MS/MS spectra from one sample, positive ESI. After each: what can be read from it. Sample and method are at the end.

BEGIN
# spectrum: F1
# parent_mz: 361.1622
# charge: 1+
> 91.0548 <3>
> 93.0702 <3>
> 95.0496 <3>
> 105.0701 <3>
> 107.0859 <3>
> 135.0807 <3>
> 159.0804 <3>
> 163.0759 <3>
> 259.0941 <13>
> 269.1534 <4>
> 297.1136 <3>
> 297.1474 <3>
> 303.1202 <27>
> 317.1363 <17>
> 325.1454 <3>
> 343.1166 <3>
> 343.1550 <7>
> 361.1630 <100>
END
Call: Precursor loses CH2O2 + H2O to 297.1474. C18H26NaO6+; most likely C18H26O6 as [M+Na]+. No structure assigned. This ion alone may not settle the call. Retention time: 4.9 min.

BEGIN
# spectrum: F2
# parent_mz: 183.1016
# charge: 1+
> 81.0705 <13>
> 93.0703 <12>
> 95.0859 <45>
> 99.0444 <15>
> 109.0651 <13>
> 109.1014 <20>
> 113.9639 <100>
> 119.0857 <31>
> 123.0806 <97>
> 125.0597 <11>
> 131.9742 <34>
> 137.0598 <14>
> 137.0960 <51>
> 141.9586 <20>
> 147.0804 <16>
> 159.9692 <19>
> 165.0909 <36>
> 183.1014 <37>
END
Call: Precursor loses H2O to 165.0909, CH2O2 to 137.0960, C2H4O2 to 123.0806, CH2O2 + H2O to 119.0857. Assigned ions: 165.0909 C10H13O2+, 137.0960 C9H13O+, 123.0806 C8H11O+, 119.0857 C9H11+, 109.1014 C8H13+, 95.0859 C7H11+. C10H15O3+; most likely C10H14O3 as [M+H]+. No structure assigned. Retention time: 4.6 min.

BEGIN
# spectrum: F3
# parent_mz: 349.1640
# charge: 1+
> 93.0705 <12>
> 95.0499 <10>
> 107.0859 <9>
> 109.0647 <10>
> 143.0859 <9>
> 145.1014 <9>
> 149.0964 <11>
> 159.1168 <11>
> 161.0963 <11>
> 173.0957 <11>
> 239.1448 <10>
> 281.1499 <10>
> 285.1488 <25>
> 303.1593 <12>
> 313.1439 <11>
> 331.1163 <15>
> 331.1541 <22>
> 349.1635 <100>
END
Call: Precursor loses H2O to 331.1541, 2 H2O to 313.1439, CH2O2 to 303.1593, CH2O2 + H2O to 285.1488. Main product ions: 331.1541 C19H23O5+, 303.1593 C18H23O4+, 285.1488 C18H21O3+, 93.0705 C7H9+. C19H25O6+; most likely C19H24O6 as [M+H]+. No structure assigned. Retention time: 5.2 min.

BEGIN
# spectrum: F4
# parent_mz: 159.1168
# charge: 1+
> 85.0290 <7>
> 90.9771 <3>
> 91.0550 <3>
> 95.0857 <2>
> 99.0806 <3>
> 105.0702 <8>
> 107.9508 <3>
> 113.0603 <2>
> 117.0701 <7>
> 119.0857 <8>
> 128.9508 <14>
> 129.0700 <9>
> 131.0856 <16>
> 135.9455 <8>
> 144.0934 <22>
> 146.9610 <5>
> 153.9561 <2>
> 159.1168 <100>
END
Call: Precursor loses C2H4 to 131.0856, C3H6 to 117.0701, C5H8 to 91.0550. Ion formula C12H15+; adduct and structure open. A better scan would help confirm this. Retention time: 4.5 min.

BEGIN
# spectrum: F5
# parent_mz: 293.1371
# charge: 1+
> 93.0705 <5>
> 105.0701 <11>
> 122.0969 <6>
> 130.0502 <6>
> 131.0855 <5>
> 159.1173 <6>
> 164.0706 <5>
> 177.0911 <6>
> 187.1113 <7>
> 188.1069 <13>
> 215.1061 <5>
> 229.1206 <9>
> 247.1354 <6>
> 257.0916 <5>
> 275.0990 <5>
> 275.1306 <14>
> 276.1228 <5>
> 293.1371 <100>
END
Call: Precursor loses CH2O2 + H2O to 229.1206, C6H10O5 to 131.0855. Small ions: 159.1173 C12H15+, 131.0855 C10H11+, 130.0502 C5H8NO3+, 122.0969 C8H12N+, 105.0701 C8H9+, 93.0705 C7H9+. Retention time: 4.8 min.

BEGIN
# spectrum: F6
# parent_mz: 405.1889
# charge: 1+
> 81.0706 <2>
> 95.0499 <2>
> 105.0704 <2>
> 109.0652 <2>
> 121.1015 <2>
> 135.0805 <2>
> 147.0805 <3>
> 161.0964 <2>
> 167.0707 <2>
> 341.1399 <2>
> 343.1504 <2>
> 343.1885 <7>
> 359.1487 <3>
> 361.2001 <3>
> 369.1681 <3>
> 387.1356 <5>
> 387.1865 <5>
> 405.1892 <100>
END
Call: Precursor loses 2 H2O to 369.1681, CO2 to 361.2001, C2H6O to 359.1487. Best ion formula, uncertain: C20H30NaO7+. A better scan would help confirm this. Retention time: 5.2 min.

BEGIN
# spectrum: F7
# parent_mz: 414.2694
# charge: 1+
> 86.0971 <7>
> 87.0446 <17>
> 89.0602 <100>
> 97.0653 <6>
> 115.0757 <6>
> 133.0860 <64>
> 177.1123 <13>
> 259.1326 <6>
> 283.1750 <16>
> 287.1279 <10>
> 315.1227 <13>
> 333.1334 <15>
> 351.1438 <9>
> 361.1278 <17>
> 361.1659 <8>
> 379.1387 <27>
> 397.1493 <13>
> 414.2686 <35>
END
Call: Assigned ions: 283.1750 C12H27O7+, 177.1123 C8H17O4+, 115.0757 C6H11O2+, 97.0653 C6H9O+, 89.0602 C4H9O2+, 87.0446 C4H7O2+. C18H40NO9+; most likely C18H36O9 as [M+NH4]+. No structure assigned. Retention time: 4.5 min.
Candidates, with the chance of each: C=COCCOCCOCCOCCOCCOCCOCCOCCO as [M+NH4]+: 13%; NCCOCCOCCOCCOCCOCCOCCOCCOCCO as [M+H]+: 8%; other: 79%

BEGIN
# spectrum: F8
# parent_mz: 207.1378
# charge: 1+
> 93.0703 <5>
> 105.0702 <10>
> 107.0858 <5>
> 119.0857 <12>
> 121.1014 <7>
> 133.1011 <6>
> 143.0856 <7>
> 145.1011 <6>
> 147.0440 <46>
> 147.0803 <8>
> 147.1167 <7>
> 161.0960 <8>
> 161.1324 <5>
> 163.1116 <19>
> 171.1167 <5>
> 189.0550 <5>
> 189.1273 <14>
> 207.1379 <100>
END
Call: Precursor loses H2O to 189.1273, CH2O2 to 161.1324, C2H6O to 161.0960, C2H4O2 to 147.1167. Main product ions: 189.1273 C13H17O+, 163.1116 C11H15O+. Ion formula C13H19O2+; adduct and structure open. Retention time: 4.5 min.

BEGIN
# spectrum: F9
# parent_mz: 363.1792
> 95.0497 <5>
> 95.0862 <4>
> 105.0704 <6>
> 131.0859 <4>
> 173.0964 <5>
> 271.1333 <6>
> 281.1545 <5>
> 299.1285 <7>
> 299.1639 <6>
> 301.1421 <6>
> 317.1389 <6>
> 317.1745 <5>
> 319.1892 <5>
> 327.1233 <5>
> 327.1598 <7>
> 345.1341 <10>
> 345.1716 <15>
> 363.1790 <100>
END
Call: Precursor loses 2 H2O to 327.1598, CH2O2 to 317.1745, C2H6O to 317.1389, CH2O2 + H2O to 299.1639. Fragment formulas: 345.1716 C20H25O5+, 327.1598 C20H23O4+, 317.1389 C18H21O5+, 299.1285 C18H19O4+. C20H27O6+; most likely C20H26O6 as [M+H]+. No structure assigned. Retention time: 5.2 min.
Candidates for C20H26O6 [M+H]+, with the chance of each: Enmein, C=C1C(=O)C23CC1CCC2C12COC(O)C1C(C)(C)C(O)CC2OC3=O: 39%; Abyssomicin N, CC1CC(C)C(O)=C2C(=O)OC34CC(C)C5(C)OC23C(CC4C5O)C1=O: 3%; other: 58%

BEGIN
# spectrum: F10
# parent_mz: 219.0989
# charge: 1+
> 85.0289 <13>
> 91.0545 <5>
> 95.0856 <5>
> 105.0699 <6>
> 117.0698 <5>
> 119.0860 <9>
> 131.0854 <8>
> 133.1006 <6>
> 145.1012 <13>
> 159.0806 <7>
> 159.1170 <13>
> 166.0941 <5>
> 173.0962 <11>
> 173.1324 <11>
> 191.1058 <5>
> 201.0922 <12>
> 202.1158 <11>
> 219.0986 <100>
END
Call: Small ions: 119.0860 C9H11+, 105.0699 C8H9+, 95.0856 C7H11+, 91.0545 C7H7+, 85.0289 C4H5O2+. Commonly read as 91.0545 (benzyl or tropylium), though other structures fit. Retention time: 4.8 min.

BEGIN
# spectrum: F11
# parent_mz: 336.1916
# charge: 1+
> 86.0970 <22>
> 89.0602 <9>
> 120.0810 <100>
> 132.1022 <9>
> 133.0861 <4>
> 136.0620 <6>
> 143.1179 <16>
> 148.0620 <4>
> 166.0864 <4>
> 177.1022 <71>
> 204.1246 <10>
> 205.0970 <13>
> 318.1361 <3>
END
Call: Assigned ions: 177.1022 C10H13N2O+, 143.1179 C7H15N2O+, 120.0810 C8H10N+, 86.0970 C5H12N+. Tentatively Gly-Leu-Phe, CC(C)CC(NC(=O)CN)C(=O)NC(Cc1ccccc1)C(=O)O or a related isomer (C17H25N3O4, [M+H]+). Retention time: 4.7 min.
Candidates for C17H25N3O4 [M+H]+, with the chance of each: Gly-Leu-Phe, CC(C)CC(NC(=O)CN)C(=O)NC(Cc1ccccc1)C(=O)O: 29%; Gly-Phe-Leu, CC(C)CC(NC(=O)C(Cc1ccccc1)NC(=O)CN)C(=O)O: 5%; Gly-Phe-Ile, CCC(C)C(NC(=O)C(Cc1ccccc1)NC(=O)CN)C(=O)O: 5%; Gly-Ile-Phe, CCC(C)C(NC(=O)CN)C(=O)NC(Cc1ccccc1)C(=O)O: 5%; other: 56%

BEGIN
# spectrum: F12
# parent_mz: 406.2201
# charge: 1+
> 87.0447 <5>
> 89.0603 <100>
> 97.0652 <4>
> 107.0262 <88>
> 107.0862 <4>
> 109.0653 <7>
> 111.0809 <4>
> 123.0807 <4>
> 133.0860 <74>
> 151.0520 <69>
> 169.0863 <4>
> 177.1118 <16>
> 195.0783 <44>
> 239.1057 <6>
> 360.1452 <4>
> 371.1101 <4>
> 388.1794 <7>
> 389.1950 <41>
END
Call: Precursor loses NH3 to 389.1950. Fragment formulas: 195.0783 C8H16ClO3+, 151.0520 C6H12ClO2+, 107.0262 C4H8ClO+, 89.0603 C4H9O2+. [M+NH4]+ of C16H33ClO8; best candidate, uncertain: OCCOCCOCCOCCOCCOCCOCCOCCCl. Likely class: Organooxygen compounds. Retention time: 5.0 min.
Candidates for C16H33ClO8 [M+NH4]+, with the chance of each: OCCOCCOCCOCCOCCOCCOCCOCCCl: 67%; other: 33%

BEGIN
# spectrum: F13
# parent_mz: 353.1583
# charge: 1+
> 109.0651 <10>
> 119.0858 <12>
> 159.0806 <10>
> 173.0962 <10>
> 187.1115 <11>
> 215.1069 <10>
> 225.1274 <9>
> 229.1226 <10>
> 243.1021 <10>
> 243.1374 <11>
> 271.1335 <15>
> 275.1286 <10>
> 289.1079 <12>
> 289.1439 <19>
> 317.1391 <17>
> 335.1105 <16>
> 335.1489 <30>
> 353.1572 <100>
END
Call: Precursor loses H2O to 335.1489, 2 H2O to 317.1391, CH2O2 + H2O to 289.1439, C6H12O6 to 173.0962. Small ions: 119.0858 C9H11+, 109.0651 C7H9O+. Candidate ion formulas, none certain: C18H25O7+ 0.89. The first would be C18H24O7 as [M+H]+. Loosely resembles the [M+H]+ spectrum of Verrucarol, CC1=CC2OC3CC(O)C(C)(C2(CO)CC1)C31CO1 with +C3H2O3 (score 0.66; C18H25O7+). Retention time: 4.8 min.

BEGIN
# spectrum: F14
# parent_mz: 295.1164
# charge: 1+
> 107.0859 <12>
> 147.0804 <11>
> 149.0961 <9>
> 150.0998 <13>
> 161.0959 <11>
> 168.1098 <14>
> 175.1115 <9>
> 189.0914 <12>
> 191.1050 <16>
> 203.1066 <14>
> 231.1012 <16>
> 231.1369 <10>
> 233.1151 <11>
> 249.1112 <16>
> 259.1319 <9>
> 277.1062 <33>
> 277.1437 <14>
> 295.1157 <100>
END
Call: Precursor loses H2O to 277.1062, CH2O2 to 249.1112, CH2O2 + H2O to 231.1012. Small ions: 149.0961 C10H13O+, 107.0859 C8H11+. Candidate ion formulas, none certain: C14H16N4NaO2+ 0.09. Retention time: 4.5 min.

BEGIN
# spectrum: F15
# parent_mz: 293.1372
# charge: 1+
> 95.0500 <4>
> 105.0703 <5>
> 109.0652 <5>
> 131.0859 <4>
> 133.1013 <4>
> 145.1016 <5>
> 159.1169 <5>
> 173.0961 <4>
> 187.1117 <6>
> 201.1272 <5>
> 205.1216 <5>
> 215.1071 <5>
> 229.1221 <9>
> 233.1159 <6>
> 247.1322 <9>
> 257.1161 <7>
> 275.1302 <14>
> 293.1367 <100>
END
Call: Precursor loses 2 H2O to 257.1161, CH2O2 to 247.1322, C2H4O2 to 233.1159, CH2O2 + H2O to 229.1221. Small ions: 159.1169 C12H15+, 131.0859 C10H11+, 109.0652 C7H9O+, 105.0703 C8H9+. Retention time: 5.3 min.

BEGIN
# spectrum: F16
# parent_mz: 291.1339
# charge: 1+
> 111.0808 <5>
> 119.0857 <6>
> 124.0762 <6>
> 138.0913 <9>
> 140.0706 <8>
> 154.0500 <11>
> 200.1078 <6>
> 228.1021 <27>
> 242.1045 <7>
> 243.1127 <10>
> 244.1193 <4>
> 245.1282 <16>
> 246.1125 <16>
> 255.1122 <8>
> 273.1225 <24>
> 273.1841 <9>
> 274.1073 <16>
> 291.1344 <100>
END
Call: Precursor loses NH3 to 274.1073, CH3NO to 246.1125, CH2O2 to 245.1282. Assigned ions: 274.1073 C15H16NO4+, 246.1125 C14H16NO3+, 245.1282 C14H17N2O2+, 228.1021 C14H14NO2+. C15H19N2O4+; most likely C15H18N2O4 as [M+H]+. No structure assigned. Retention time: 5.1 min.

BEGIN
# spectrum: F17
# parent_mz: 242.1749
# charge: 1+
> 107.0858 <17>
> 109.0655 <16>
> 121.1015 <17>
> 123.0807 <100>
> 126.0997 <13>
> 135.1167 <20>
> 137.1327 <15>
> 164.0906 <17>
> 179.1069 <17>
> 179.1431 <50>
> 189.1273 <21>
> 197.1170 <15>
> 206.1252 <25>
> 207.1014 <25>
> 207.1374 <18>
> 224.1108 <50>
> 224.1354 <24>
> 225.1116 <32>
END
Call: Precursor loses H2O + NH3 to 207.1374, C2H7N to 197.1170. C13H24NO3+; most likely C13H20O3 as [M+NH4]+. No structure assigned. Retention time: 4.8 min.

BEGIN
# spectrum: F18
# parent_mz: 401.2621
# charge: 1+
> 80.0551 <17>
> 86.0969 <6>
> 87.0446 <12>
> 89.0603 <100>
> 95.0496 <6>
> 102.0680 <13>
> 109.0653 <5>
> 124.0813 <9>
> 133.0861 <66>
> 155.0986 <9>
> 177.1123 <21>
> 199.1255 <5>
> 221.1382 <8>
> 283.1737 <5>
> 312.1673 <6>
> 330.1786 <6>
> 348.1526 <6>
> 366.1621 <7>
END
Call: Small ions: 95.0496 C6H7O+, 89.0603 C4H9O2+, 87.0446 C4H7O2+, 86.0969 C5H12N+. Commonly read as 89.0603 (polyethylene glycol unit), though other structures fit. Retention time: 5.1 min.

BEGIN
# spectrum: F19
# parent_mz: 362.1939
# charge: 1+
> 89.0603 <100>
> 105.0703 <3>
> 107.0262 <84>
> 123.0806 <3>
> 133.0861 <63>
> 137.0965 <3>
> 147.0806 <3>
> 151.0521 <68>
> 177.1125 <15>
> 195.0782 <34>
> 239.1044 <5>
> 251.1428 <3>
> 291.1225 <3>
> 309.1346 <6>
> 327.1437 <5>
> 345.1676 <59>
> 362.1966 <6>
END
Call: Precursor loses NH3 to 345.1676. Peaks explained: 151.0521 C6H12ClO2+, 107.0262 C4H8ClO+, 89.0603 C4H9O2+. [M+NH4]+ of C14H29ClO7; best candidate, uncertain: OCCOCCOCCOCCOCCOCCOCCCl. Likely class: Organooxygen compounds. Retention time: 4.8 min.
Candidates for C14H29ClO7 [M+NH4]+, with the chance of each: OCCOCCOCCOCCOCCOCCOCCCl: 62%; other: 38%

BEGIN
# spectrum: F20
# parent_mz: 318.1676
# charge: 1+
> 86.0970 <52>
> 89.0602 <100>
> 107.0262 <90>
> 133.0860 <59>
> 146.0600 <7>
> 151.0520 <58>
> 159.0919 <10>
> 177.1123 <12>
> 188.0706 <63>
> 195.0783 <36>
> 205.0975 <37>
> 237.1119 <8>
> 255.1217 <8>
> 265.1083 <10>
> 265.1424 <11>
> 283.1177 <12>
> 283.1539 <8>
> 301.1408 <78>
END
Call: Precursor loses NH3 to 301.1408. Assigned ions: 301.1408 C12H26ClO6+, 151.0520 C6H12ClO2+, 107.0262 C4H8ClO+, 89.0602 C4H9O2+. Best ion formula, uncertain: C12H29ClNO6+. Retention time: 4.5 min.

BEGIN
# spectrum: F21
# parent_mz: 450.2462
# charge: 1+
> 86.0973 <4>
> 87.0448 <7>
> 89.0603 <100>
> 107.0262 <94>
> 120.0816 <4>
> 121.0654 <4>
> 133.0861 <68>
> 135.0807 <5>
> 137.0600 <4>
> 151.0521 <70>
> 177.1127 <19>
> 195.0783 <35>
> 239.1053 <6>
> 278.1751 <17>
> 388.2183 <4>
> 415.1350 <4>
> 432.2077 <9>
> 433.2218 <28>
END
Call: Precursor loses NH3 to 433.2218. Peaks explained: 107.0262 C4H8ClO+, 89.0603 C4H9O2+. [M+NH4]+ of C18H37ClO9, probably OCCOCCOCCOCCOCCOCCOCCOCCOCCCl. Likely class: Organooxygen compounds. Retention time: 5.2 min.
Candidates for C18H37ClO9 [M+NH4]+, with the chance of each: OCCOCCOCCOCCOCCOCCOCCOCCOCCCl: 75%; other: 25%

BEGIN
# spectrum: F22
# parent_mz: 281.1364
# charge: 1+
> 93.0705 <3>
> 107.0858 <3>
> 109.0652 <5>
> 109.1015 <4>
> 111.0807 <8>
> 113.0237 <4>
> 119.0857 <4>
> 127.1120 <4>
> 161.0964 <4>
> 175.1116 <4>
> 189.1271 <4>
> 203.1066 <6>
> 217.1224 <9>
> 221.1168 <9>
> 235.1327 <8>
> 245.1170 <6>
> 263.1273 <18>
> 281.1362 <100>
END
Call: Precursor loses H2O to 263.1273, 2 H2O to 245.1170, CH2O2 to 235.1327, C2H4O2 to 221.1168. Best ion formula, uncertain: C13H22NaO5+. This ion alone may not settle the call. Retention time: 5.1 min.

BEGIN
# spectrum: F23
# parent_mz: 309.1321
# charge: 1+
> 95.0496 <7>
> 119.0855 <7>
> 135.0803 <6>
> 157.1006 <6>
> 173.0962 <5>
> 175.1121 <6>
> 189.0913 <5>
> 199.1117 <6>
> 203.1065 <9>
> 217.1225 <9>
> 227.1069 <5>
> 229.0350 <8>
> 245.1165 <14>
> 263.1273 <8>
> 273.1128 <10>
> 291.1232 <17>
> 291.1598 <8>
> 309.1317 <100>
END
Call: Precursor loses H2O to 291.1232, 2 H2O to 273.1128, CH2O2 to 263.1273, CH2O2 + H2O to 245.1165. Small ions: 119.0855 C9H11+, 95.0496 C6H7O+. Retention time: 4.5 min.

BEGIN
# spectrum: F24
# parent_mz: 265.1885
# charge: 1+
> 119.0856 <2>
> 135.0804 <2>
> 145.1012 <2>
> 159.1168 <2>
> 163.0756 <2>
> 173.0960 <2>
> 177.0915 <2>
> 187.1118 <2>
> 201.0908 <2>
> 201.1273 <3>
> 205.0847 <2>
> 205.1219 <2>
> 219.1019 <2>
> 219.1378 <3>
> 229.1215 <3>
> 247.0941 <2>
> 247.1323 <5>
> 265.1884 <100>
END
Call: Ion formula C13H26N2NaO2+; adduct and structure open. This ion alone may not settle the call. Retention time: 4.9 min.

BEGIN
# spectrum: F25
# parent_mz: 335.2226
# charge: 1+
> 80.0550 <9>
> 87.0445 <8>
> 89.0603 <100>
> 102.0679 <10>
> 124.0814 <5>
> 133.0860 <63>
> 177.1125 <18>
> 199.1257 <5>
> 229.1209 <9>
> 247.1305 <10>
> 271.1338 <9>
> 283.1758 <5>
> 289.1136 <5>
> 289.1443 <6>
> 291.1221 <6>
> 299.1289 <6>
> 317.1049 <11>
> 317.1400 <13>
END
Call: C20H31O4+; most likely C20H30O4 as [M+H]+. No structure assigned. Retention time: 4.7 min.

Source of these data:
Source given for the study: environmental samples
Acquired on: Q Exactive
This injection: method: positive mode; extract: PPL solid-phase extraction; material: seawater dissolved organic matter
Project: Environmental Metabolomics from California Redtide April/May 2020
